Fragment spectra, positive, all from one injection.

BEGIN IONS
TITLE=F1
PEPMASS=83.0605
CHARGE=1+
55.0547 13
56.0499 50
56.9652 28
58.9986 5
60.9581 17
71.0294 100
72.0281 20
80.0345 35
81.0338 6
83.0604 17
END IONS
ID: Ion formula C4H7N2+; adduct and structure open. A better scan would help confirm this. Some main peaks are unassigned, so the spectrum may be mixed. Retention time: 2.2 min.

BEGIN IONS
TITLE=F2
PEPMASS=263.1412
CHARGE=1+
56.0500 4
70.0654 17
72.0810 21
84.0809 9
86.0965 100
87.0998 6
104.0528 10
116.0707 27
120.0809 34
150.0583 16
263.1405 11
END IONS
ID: C11H23N2O3S+; most likely C11H22N2O3S as [M+H]+. No structure assigned. Retention time: 2.2 min.
Candidates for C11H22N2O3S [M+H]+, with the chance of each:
  Leu-met, CSCCC(NC(=O)C(N)CC(C)C)C(=O)O 17%
  H-Ile-Met-OH, CCC(C)C(N)C(=O)NC(CCSC)C(=O)O 7%
  none of these 76%
Fragment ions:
  56.0500 C3H6N+
  70.0654 C4H8N+
  72.0810 C4H10N+
  84.0809 C5H10N+
  86.0965 C5H12N+
  104.0528 C4H10NS+
  116.0707 C5H10NO2+
  120.0809 C8H10N+
  150.0583 C5H12NO2S+
  263.1405 C11H23N2O3S+ (precursor)

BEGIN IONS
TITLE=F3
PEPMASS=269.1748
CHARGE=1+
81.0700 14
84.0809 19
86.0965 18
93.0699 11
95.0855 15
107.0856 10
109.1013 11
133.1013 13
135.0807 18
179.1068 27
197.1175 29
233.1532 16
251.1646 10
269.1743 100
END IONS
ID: Neutral losses: H2O to 251.1646, 2 H2O to 233.1532. Small ions: 133.1013 C10H13+, 109.1013 C8H13+, 107.0856 C8H11+, 95.0855 C7H11+, 93.0699 C7H9+, 86.0965 C5H12N+, 84.0809 C5H10N+, 81.0700 C6H9+. Commonly read as 86.0965 (leucine or isoleucine immonium), 84.0809 (lysine or pipecolate immonium), though other structures fit. Retention time: 2.3 min.

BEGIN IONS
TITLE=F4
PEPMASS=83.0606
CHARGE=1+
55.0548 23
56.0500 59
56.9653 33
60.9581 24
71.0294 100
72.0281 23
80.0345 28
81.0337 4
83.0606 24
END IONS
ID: Ion formula C4H7N2+; adduct and structure open. A better scan would help confirm this. Some main peaks are unassigned, so the spectrum may be mixed. Retention time: 2.4 min.

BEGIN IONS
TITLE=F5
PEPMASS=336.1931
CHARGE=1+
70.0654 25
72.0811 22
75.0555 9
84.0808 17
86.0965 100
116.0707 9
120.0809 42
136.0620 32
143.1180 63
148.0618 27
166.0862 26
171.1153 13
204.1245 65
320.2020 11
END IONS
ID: C17H26N3O4+; most likely C17H25N3O4 as [M+H]+. No structure assigned. A better scan would help confirm this. Retention time: 2.5 min.
Candidates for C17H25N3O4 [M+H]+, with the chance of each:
  Gly-Leu-Phe, CC(C)CC(NC(=O)CN)C(=O)NC(Cc1ccccc1)C(=O)O 7%
  Gly-Phe-Leu, CC(C)CC(NC(=O)C(Cc1ccccc1)NC(=O)CN)C(=O)O 3%
  none of these 90%
Fragment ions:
  70.0654 C4H8N+
  72.0811 C4H10N+
  75.0555 C2H7N2O+
  84.0808 C5H10N+
  86.0965 C5H12N+
  116.0707 C5H10NO2+
  120.0809 C8H10N+
  143.1180 C7H15N2O+
  148.0618 C5H10NO4+
  166.0862 C9H12NO2+
  204.1245 C9H18NO4+

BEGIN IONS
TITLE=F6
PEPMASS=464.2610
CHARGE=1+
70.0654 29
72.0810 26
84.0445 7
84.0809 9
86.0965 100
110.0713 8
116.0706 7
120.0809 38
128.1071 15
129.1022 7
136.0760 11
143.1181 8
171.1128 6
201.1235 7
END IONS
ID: Small ions: 120.0809 C8H10N+, 116.0706 C5H10NO2+, 86.0965 C5H12N+, 84.0809 C5H10N+, 84.0445 C4H6NO+, 72.0810 C4H10N+, 70.0654 C4H8N+. Commonly read as 120.0809 (phenylalanine immonium), 86.0965 (leucine or isoleucine immonium), 70.0654 (proline immonium), though other structures fit. Retention time: 2.5 min.

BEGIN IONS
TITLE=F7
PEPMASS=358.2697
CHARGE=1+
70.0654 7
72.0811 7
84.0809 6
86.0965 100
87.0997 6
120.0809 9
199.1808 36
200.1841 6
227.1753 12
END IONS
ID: C18H36N3O4+; most likely C18H35N3O4 as [M+H]+. No structure assigned. Retention time: 2.6 min.
Candidates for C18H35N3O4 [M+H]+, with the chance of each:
  Leu-leu-leu, CC(C)CC(N)C(=O)NC(CC(C)C)C(=O)NC(CC(C)C)C(=O)O 15%
  Ile-Ile-Ile, CCC(C)C(N)C(=O)NC(C(=O)NC(C(=O)O)C(C)CC)C(C)CC 4%
  none of these 81%
Fragment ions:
  70.0654 C4H8N+
  72.0811 C4H10N+
  84.0809 C5H10N+
  86.0965 C5H12N+
  120.0809 C8H10N+
  199.1808 C11H23N2O+
  227.1753 C12H23N2O2+

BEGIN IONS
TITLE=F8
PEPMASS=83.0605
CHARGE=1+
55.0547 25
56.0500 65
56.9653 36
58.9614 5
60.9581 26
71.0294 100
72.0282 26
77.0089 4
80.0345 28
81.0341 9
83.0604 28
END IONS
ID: Ion formula C4H7N2+; adduct and structure open. A better scan would help confirm this. Some main peaks are unassigned, so the spectrum may be mixed. Retention time: 2.6 min.

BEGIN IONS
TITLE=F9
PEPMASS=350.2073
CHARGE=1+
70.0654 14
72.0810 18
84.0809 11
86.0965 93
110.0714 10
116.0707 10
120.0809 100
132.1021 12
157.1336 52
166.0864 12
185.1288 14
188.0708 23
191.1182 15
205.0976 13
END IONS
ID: [M+H]+ of C18H27N3O4; a weak lead is Ala-Leu-Phe, CC(C)CC(NC(=O)C(C)N)C(=O)NC(Cc1ccccc1)C(=O)O or something close to it. Class: Polypeptides. Retention time: 2.6 min.
Candidates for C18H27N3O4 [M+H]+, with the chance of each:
  Ala-Leu-Phe, CC(C)CC(NC(=O)C(C)N)C(=O)NC(Cc1ccccc1)C(=O)O 40%
  Ala-Ile-Phe, CCC(C)C(NC(=O)C(C)N)C(=O)NC(Cc1ccccc1)C(=O)O 4%
  Ala-Phe-Leu, CC(C)CC(NC(=O)C(Cc1ccccc1)NC(=O)C(C)N)C(=O)O 3%
  none of these 53%
Fragment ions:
  70.0654 C4H8N+
  72.0810 C4H10N+
  84.0809 C5H10N+
  86.0965 C5H12N+
  110.0714 C5H8N3+
  116.0707 C5H10NO2+
  120.0809 C8H10N+
  132.1021 C6H14NO2+
  157.1336 C8H17N2O+
  166.0864 C9H12NO2+
  185.1288 C9H17N2O2+
  188.0708 C11H10NO2+
  191.1182 C11H15N2O+
  205.0976 C11H13N2O2+

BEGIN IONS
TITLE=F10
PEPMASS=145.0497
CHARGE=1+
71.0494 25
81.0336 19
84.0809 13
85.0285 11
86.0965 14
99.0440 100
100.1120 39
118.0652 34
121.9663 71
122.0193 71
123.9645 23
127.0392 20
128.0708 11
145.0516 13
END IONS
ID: Neutral losses: H2O to 127.0392, CH2O2 to 99.0440, CH2O2 + H2O to 81.0336, C2H2O3 to 71.0494. Small ions: 85.0285 C4H5O2+. Retention time: 2.8 min.

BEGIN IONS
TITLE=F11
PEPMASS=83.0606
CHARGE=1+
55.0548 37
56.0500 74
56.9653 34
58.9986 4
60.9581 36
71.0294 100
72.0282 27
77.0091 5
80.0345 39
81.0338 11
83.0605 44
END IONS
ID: Ion formula C4H7N2+; adduct and structure open. A better scan would help confirm this. Some main peaks are unassigned, so the spectrum may be mixed. Retention time: 2.8 min.

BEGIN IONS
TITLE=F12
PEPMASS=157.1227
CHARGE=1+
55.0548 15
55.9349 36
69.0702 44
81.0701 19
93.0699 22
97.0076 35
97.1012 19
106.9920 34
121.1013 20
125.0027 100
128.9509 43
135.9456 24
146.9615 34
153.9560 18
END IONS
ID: C9H17O2+; most likely C9H16O2 as [M+H]+. No structure assigned. Some main peaks are unassigned, so the spectrum may be mixed. Retention time: 2.9 min.

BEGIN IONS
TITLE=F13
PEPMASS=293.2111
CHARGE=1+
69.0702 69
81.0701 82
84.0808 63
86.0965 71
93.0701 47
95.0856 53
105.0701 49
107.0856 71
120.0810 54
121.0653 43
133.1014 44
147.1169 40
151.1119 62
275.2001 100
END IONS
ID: Neutral losses: H2O to 275.2001. Small ions: 147.1169 C11H15+, 133.1014 C10H13+, 107.0856 C8H11+, 105.0701 C8H9+, 95.0856 C7H11+, 93.0701 C7H9+, 86.0965 C5H12N+, 84.0808 C5H10N+, 81.0701 C6H9+, 69.0702 C5H9+. Commonly read as 86.0965 (leucine or isoleucine immonium), 84.0808 (lysine or pipecolate immonium), though other structures fit. Retention time: 3.0 min.

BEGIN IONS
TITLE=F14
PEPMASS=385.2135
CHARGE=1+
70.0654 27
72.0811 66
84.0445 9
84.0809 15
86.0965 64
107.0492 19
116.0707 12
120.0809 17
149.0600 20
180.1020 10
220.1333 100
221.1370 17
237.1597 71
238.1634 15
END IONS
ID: Ion formula probably C22H29N2O4+. Retention time: 3.0 min.
Fragment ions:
  70.0654 C4H8N+
  72.0811 C4H10N+
  84.0445 C4H6NO+
  84.0809 C5H10N+
  86.0965 C5H12N+
  107.0492 C7H7O+
  116.0707 C5H10NO2+
  120.0809 C8H10N+
  149.0600 C9H9O2+
  180.1020 C10H14NO2+
  220.1333 C13H18NO2+
  237.1597 C13H21N2O2+

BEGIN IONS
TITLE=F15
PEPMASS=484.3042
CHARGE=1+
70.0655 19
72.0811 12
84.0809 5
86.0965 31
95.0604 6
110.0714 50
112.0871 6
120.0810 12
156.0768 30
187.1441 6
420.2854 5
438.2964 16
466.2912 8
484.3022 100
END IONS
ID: Ion formula probably C24H42N3O7+. A better scan would help confirm this. Retention time: 3.0 min.
Fragment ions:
  70.0655 C4H8N+
  72.0811 C4H10N+
  84.0809 C5H10N+
  86.0965 C5H12N+
  95.0604 C5H7N2+
  110.0714 C5H8N3+
  112.0871 C5H10N3+
  120.0810 C8H10N+
  156.0768 C6H10N3O2+
  187.1441 C9H19N2O2+
  420.2854 C23H38N3O4+ loss of CH2O2 + H2O
  438.2964 C23H40N3O5+ loss of CH2O2
  466.2912 C24H40N3O6+ loss of H2O
  484.3022 C24H42N3O7+ (precursor)

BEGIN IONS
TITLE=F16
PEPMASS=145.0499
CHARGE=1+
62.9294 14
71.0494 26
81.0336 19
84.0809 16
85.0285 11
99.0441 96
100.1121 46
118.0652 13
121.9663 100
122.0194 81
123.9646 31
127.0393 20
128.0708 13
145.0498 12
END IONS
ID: Neutral losses: H2O to 127.0393, CH2O2 to 99.0441, CH2O2 + H2O to 81.0336, C2H2O3 to 71.0494. Small ions: 85.0285 C4H5O2+. Retention time: 3.0 min.

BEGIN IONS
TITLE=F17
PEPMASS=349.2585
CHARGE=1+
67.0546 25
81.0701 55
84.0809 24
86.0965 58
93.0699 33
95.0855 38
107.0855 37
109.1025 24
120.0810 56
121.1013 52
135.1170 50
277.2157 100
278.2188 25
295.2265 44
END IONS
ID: Neutral losses: 3 H2O to 295.2265. Small ions: 135.1170 C10H15+, 121.1013 C9H13+, 120.0810 C8H10N+, 109.1025 C8H13+, 107.0855 C8H11+, 95.0855 C7H11+, 93.0699 C7H9+, 86.0965 C5H12N+, 84.0809 C5H10N+, 81.0701 C6H9+, 67.0546 C5H7+. Commonly read as 120.0810 (phenylalanine immonium), 86.0965 (leucine or isoleucine immonium), 84.0809 (lysine or pipecolate immonium), though other structures fit. Retention time: 3.0 min.

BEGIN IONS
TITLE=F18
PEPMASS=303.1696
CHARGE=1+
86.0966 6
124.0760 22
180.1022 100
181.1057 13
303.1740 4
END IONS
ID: Ion formula probably C17H23N2O3+. Retention time: 3.1 min.
Fragment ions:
  86.0966 C5H12N+
  124.0760 C7H10NO+
  180.1022 C10H14NO2+
  303.1740 C17H23N2O3+ (precursor)

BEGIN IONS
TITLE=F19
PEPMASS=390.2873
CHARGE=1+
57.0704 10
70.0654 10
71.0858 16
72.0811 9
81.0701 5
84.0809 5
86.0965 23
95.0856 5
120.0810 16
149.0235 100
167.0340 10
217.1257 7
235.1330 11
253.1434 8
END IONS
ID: Small ions: 120.0810 C8H10N+, 86.0965 C5H12N+, 84.0809 C5H10N+, 81.0701 C6H9+, 72.0811 C4H10N+, 71.0858 C5H11+, 70.0654 C4H8N+, 57.0704 C4H9+. Commonly read as 120.0810 (phenylalanine immonium), 86.0965 (leucine or isoleucine immonium), though other structures fit. Retention time: 3.1 min.

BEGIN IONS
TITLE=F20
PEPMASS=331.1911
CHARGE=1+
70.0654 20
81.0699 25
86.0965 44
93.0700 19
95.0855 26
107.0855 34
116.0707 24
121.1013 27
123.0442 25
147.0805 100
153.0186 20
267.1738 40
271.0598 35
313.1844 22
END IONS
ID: Neutral losses: CH2O2 + H2O to 267.1738. Small ions: 121.1013 C9H13+, 116.0707 C5H10NO2+, 107.0855 C8H11+, 95.0855 C7H11+, 93.0700 C7H9+, 86.0965 C5H12N+, 81.0699 C6H9+, 70.0654 C4H8N+. Commonly read as 86.0965 (leucine or isoleucine immonium), 70.0654 (proline immonium), though other structures fit. Retention time: 3.1 min.

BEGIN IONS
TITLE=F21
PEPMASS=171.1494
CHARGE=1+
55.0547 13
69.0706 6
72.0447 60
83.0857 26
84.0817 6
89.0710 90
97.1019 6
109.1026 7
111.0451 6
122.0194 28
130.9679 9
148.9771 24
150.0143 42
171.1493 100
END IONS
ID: [M+H]+ of C9H18N2O; best candidate, uncertain: 3-Cyclohexyl-1,1-dimethylurea, CN(C)C(=O)NC1CCCCC1. Retention time: 3.1 min.
Candidates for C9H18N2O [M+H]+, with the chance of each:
  3-Cyclohexyl-1,1-dimethylurea, CN(C)C(=O)NC1CCCCC1 61%
  none of these 39%
Fragment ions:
  55.0547 C4H7+
  69.0706 C5H9+
  72.0447 C3H6NO+ loss of C6H13N
  83.0857 C6H11+ loss of C3H8N2O
  84.0817 C5H10N+ loss of C4H9NO
  89.0710 C3H9N2O+ loss of C6H10
  97.1019 C7H13+ loss of C2H6N2O
  109.1026 C8H13+ loss of CH6N2O
  171.1493 C9H19N2O+ (precursor)

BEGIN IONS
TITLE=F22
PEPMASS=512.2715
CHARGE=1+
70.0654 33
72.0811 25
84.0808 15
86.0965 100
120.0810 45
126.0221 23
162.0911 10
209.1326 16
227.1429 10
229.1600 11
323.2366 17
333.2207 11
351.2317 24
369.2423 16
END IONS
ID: Ion formula C26H42NO7S+; adduct and structure open. Class: Steroids and steroid derivatives. A better scan would help confirm this. Retention time: 3.2 min.
Fragment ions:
  70.0654 C4H8N+
  72.0811 C4H10N+
  84.0808 C5H10N+
  86.0965 C5H12N+
  120.0810 C8H10N+
  126.0221 C2H8NO3S+
  162.0911 C10H12NO+
  209.1326 C16H17+
  227.1429 C16H19O+
  229.1600 C16H21O+
  323.2366 C23H31O+
  333.2207 C24H29O+
  351.2317 C24H31O2+
  369.2423 C24H33O3+

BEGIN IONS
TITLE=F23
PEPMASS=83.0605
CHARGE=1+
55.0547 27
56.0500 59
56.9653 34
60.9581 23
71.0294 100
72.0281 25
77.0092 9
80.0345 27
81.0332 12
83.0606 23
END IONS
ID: Ion formula C4H7N2+; adduct and structure open. A better scan would help confirm this. Some main peaks are unassigned, so the spectrum may be mixed. Retention time: 3.2 min.

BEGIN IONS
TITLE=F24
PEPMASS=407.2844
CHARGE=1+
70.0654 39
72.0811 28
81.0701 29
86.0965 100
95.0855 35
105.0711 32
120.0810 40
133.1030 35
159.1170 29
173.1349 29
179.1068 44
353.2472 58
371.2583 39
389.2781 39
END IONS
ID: Small ions: 159.1170 C12H15+, 120.0810 C8H10N+, 105.0711 C8H9+, 95.0855 C7H11+, 86.0965 C5H12N+, 81.0701 C6H9+, 72.0811 C4H10N+, 70.0654 C4H8N+. Commonly read as 120.0810 (phenylalanine immonium), 86.0965 (leucine or isoleucine immonium), 70.0654 (proline immonium), though other structures fit. Retention time: 3.4 min.

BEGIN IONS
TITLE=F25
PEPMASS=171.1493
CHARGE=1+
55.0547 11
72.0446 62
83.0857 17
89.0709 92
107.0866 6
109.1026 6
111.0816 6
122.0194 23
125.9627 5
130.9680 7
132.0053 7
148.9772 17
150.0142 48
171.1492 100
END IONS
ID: [M+H]+ of C9H18N2O; best candidate, uncertain: 3-Cyclohexyl-1,1-dimethylurea, CN(C)C(=O)NC1CCCCC1. Retention time: 3.4 min.
Candidates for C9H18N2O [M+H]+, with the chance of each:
  3-Cyclohexyl-1,1-dimethylurea, CN(C)C(=O)NC1CCCCC1 62%
  none of these 38%
Fragment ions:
  55.0547 C4H7+
  72.0446 C3H6NO+ loss of C6H13N
  83.0857 C6H11+ loss of C3H8N2O
  89.0709 C3H9N2O+ loss of C6H10
  107.0866 C8H11+ loss of CH8N2O
  109.1026 C8H13+ loss of CH6N2O
  111.0816 C7H11O+ loss of C2H8N2
  171.1492 C9H19N2O+ (precursor)

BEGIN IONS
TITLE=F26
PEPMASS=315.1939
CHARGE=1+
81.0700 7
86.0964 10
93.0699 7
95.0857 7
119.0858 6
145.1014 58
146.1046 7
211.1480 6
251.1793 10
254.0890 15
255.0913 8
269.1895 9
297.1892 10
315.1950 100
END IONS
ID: Neutral losses: CH2O2 to 269.1895, CH2O2 + H2O to 251.1793. Small ions: 145.1014 C11H13+, 119.0858 C9H11+, 95.0857 C7H11+, 93.0699 C7H9+, 86.0964 C5H12N+, 81.0700 C6H9+. Commonly read as 86.0964 (leucine or isoleucine immonium), though other structures fit. Retention time: 3.4 min.

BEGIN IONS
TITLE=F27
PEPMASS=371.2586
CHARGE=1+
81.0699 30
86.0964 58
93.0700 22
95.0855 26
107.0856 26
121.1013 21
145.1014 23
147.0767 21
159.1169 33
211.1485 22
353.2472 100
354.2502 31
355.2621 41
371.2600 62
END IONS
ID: Neutral losses: H2O to 353.2472. Small ions: 159.1169 C12H15+, 145.1014 C11H13+, 121.1013 C9H13+, 107.0856 C8H11+, 95.0855 C7H11+, 93.0700 C7H9+, 86.0964 C5H12N+, 81.0699 C6H9+. Commonly read as 86.0964 (leucine or isoleucine immonium), though other structures fit. Retention time: 3.4 min.

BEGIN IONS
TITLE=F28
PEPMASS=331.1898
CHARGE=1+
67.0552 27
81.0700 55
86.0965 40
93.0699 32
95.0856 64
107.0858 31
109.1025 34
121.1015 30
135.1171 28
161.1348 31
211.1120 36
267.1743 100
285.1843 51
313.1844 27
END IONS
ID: Neutral losses: CH2O2 to 285.1843, CH2O2 + H2O to 267.1743. Small ions: 135.1171 C10H15+, 121.1015 C9H13+, 109.1025 C8H13+, 107.0858 C8H11+, 95.0856 C7H11+, 93.0699 C7H9+, 86.0965 C5H12N+, 81.0700 C6H9+, 67.0552 C5H7+. Commonly read as 86.0965 (leucine or isoleucine immonium), though other structures fit. Retention time: 3.5 min.

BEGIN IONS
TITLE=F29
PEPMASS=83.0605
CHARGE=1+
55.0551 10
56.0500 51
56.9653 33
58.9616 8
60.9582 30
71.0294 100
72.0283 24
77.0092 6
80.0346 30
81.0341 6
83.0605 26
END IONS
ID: Ion formula C4H7N2+; adduct and structure open. A better scan would help confirm this. Some main peaks are unassigned, so the spectrum may be mixed. Retention time: 3.5 min.

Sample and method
Source: Mus musculus
Acquired on: Q-Exactive
Study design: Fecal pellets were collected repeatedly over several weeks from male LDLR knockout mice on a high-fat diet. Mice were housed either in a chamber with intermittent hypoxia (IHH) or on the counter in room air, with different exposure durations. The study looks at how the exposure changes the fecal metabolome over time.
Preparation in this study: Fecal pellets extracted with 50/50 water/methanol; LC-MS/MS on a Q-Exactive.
This injection: genotype: LDLR knockout; latitude and longitude as deposited: 32.84 N, 117.26 W; medium: high-fat diet; cage: 3; extract: 50/50 water/methanol; setting: On counter; dose: 8 weeks; treatment: room air control; material: feces; time: collection 1
Data set: Mouse Fecal Metabolites
